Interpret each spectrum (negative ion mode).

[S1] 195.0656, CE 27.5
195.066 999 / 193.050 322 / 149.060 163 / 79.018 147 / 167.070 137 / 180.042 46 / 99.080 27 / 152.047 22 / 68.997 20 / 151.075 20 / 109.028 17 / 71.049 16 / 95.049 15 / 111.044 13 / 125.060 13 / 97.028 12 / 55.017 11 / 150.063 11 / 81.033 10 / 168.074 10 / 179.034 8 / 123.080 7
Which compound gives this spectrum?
Losses from the precursor: CO to 167.070, CH2O2 to 149.060. Fragments with one fitting formula: 152.047 C6H6N3O2-.

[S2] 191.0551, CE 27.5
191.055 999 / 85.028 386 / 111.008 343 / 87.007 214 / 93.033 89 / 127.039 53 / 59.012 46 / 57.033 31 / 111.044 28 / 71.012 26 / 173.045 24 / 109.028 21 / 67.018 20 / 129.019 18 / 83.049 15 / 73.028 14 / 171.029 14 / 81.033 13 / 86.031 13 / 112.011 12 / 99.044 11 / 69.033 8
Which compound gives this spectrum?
Losses from the precursor: CH2O2 + H2O to 127.039, C5H8O4 to 59.012.

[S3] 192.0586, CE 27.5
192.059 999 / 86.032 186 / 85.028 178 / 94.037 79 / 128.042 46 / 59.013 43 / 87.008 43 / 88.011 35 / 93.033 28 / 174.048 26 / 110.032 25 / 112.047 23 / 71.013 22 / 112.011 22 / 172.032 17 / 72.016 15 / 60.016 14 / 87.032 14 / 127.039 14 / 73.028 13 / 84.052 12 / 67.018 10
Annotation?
Losses from the precursor: H2O to 174.048, CH2O2 + H2O to 128.042.

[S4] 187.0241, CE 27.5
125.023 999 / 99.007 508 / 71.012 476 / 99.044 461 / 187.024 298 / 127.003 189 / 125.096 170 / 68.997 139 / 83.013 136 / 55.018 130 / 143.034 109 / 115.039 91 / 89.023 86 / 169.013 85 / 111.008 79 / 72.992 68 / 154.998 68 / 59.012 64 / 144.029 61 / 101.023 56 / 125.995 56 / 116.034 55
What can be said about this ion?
Losses from the precursor: CO2 to 143.034, C2H4O2 to 127.003.

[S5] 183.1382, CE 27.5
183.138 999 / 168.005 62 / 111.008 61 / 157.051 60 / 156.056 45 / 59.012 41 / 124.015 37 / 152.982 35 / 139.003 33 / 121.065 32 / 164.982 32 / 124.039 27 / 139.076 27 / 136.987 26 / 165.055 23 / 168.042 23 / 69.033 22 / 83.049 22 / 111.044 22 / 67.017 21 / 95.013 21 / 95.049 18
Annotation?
No annotation.

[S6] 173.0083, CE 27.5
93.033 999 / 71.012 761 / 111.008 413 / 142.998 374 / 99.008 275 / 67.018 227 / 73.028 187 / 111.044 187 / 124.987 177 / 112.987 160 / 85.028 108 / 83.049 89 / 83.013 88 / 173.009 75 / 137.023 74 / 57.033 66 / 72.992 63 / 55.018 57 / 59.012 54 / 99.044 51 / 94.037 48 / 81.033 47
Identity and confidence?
Ion formula C6H5O6-; adduct and structure open.

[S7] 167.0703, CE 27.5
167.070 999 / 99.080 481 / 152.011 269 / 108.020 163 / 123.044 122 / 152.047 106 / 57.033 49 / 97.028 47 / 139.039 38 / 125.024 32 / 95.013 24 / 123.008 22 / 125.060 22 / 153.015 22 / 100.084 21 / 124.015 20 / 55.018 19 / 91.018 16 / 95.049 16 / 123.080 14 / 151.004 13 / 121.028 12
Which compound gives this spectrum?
Fragments with one fitting formula: 152.047 C6H6N3O2-, 108.020 C4H2N3O-.

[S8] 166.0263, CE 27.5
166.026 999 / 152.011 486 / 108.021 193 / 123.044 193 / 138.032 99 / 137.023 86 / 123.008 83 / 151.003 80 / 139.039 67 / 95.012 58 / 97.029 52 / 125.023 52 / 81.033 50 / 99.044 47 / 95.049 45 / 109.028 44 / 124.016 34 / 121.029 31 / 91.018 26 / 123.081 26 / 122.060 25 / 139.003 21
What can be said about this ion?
Losses from the precursor: CO to 138.032. Fragments with one fitting formula: 108.021 C4H2N3O-.

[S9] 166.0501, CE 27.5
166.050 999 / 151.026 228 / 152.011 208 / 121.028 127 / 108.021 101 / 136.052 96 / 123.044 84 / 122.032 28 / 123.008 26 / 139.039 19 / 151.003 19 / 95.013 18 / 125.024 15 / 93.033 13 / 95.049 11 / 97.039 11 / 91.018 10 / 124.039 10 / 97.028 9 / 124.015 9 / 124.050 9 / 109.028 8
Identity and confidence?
Losses from the precursor: HNCO to 123.044, CH3NO to 121.028. Fragments with one fitting formula: 108.021 C4H2N3O-.

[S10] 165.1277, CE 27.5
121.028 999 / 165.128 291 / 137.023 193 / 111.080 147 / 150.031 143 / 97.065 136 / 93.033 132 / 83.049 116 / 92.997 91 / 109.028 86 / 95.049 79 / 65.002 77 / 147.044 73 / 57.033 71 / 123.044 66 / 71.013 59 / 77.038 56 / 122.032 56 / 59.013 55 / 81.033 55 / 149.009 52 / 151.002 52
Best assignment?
Losses from the precursor: C5H8 to 97.065.

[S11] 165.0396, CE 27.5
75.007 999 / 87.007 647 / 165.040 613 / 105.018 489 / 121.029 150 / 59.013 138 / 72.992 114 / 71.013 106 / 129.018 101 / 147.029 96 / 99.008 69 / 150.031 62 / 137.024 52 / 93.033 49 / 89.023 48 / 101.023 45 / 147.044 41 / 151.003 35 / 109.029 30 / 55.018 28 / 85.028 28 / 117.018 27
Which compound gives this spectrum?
Losses from the precursor: 2 H2O to 129.018, C2H4O2 to 105.018.

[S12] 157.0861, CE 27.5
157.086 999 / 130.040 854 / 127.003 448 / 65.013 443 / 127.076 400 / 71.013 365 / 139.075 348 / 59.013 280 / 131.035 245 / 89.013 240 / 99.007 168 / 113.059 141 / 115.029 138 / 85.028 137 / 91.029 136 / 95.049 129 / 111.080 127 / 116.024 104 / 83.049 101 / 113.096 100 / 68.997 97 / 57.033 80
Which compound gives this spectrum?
Losses from the precursor: H2O to 139.075, CH2O to 127.076, CO2 to 113.096, CH2O2 to 111.080.

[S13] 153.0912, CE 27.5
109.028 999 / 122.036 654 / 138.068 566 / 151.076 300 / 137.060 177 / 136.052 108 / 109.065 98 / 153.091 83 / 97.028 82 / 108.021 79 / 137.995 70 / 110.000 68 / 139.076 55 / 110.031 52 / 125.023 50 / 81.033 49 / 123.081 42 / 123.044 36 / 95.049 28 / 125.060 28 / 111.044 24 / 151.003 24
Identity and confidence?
Candidate ion formulas, none certain: C4H14ClN4- 0.17. Fragments with one fitting formula: 138.068 C6H8N3O-.

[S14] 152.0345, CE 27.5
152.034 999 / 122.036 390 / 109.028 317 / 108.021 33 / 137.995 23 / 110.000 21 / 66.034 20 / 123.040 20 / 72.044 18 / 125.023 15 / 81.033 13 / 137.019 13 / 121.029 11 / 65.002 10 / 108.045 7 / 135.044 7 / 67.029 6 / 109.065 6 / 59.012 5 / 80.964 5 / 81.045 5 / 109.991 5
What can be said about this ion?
Losses from the precursor: HNCO to 109.028. Fragments with one fitting formula: 122.036 C5H4N3O-, 108.021 C4H2N3O-.

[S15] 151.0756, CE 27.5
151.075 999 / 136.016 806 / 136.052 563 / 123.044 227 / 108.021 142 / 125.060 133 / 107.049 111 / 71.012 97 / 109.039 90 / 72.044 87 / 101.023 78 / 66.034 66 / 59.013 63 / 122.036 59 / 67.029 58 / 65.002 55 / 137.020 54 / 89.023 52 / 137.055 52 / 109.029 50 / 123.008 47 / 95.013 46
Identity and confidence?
Losses from the precursor: C2H4 to 123.044. Fragments with one fitting formula: 122.036 C5H4N3O-, 108.021 C4H2N3O-.

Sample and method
Source given for the study: Morella rubra
Mass spectrometer: Q Exactive
Study: Reference metabolome of Morella rubra, several tissues, redundant spectra removed
